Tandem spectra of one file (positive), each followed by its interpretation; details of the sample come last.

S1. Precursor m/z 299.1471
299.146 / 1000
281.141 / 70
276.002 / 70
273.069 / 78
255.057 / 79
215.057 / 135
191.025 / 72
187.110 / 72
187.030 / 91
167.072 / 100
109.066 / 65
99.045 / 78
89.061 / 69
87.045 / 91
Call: Best ion formula, uncertain: C13H24NaO6+. This scan alone may not settle the call. Retention 0.9 min.

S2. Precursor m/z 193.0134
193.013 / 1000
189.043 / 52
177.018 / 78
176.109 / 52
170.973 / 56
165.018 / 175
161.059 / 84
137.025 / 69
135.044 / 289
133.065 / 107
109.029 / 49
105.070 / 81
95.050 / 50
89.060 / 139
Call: Best ion formula, uncertain: C9H5O5+. The call may need more than this one scan. Retention 0.9 min.

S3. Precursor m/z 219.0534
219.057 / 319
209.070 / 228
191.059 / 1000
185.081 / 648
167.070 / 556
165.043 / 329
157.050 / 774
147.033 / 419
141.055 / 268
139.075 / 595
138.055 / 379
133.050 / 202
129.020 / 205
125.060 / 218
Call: Reads as iron adduct ion (FeC5H15N4O2+). This scan alone may not settle the call. Confidence 0.87. Retention 0.9 min.

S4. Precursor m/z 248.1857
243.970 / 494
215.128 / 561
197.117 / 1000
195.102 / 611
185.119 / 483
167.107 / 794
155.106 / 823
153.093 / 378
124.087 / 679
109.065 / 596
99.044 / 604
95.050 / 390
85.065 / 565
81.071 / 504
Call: C12H26NO4+; most likely C12H22O4 as [M+NH4]+. No structure assigned. Retention 0.9 min.

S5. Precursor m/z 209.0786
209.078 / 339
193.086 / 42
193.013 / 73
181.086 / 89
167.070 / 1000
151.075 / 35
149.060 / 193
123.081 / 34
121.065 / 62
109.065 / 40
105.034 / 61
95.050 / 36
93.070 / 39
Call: Best ion formula, uncertain: C9H14NaO4+. This scan alone may not settle the call. Confidence 0.72. Retention 0.9 min.
Annotated peaks: 209.078 = precursor | 167.070 = C9H11O3+ | 149.060 = C9H9O2+ | 121.065 = C8H9O+ | 105.034 = C7H5O+

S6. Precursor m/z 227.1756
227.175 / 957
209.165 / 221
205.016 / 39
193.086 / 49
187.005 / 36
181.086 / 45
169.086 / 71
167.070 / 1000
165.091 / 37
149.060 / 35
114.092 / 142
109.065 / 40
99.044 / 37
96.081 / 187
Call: Ion formula C12H23N2O2+; adduct and structure open. This scan alone may not settle the call. Retention 0.9 min.

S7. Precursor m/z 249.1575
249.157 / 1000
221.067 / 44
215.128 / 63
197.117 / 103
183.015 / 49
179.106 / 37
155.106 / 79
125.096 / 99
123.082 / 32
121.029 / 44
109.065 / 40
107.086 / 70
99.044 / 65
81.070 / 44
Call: Ion formula C12H22N2NaO2+; adduct and structure open. This scan alone may not settle the call. Confidence 0.94. Retention 0.9 min.
Annotated peaks: 249.157 = precursor | 179.106 = C11H15O2+ | 155.106 = C9H15O2+ | 121.029 = C7H5O2+ | 109.065 = C7H9O+ | 107.086 = C8H11+ | 99.044 = C5H7O2+ | 81.070 = C6H9+
Chance of each structure for C6H11NO [2M+Na]+: N-Formylpiperidine, O=CN1CCCCC1, p=8% | 3-(2-methylpropyl)aziridin-2-one, CC(C)CC1NC1=O, p=3% | not listed, p=89%

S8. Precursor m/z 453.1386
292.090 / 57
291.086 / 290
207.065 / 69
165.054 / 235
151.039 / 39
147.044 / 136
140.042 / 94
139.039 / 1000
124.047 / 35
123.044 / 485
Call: Tentatively Catechin 7-O-glucopyranoside, OCC1OC(Oc2cc(O)c3c(c2)OC(c2ccc(O)c(O)c2)C(O)C3)C(O)C(O)C1O or a related isomer (C21H24O11, [M+H]+). Likely class: Flavonoids. Confidence 0.50. Retention 1.0 min.
Annotated peaks: 291.086 = C15H15O6+ | 207.065 = C11H11O4+ | 165.054 = C9H9O3+ | 147.044 = C9H7O2+ | 139.039 = C7H7O3+ | 123.044 = C7H7O2+
Chance of each structure for C21H24O11 [M+H]+: Catechin 7-O-glucopyranoside, OCC1OC(Oc2cc(O)c3c(c2)OC(c2ccc(O)c(O)c2)C(O)C3)C(O)C(O)C1O, p=50% | Catechin-5-O-glucoside, OCC1OC(Oc2cc(O)cc3c2CC(O)C(c2ccc(O)c(O)c2)O3)C(O)C(O)C1O, p=17% | Catechin 4'-O-glucopyranoside, OCC1OC(Oc2ccc(C3Oc4cc(O)cc(O)c4CC3O)cc2O)C(O)C(O)C1O, p=7% | Catechin 3'-glucoside, OCC1OC(Oc2cc(C3Oc4cc(O)cc(O)c4CC3O)ccc2O)C(O)C(O)C1O, p=5% | not listed, p=21%

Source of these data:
Listed for the study as a whole: Homo sapiens, environmental samples
Instrument: Orbitrap (Q-Exactive)
Study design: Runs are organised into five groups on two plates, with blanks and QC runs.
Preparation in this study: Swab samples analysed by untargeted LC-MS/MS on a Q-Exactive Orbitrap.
Material: swab
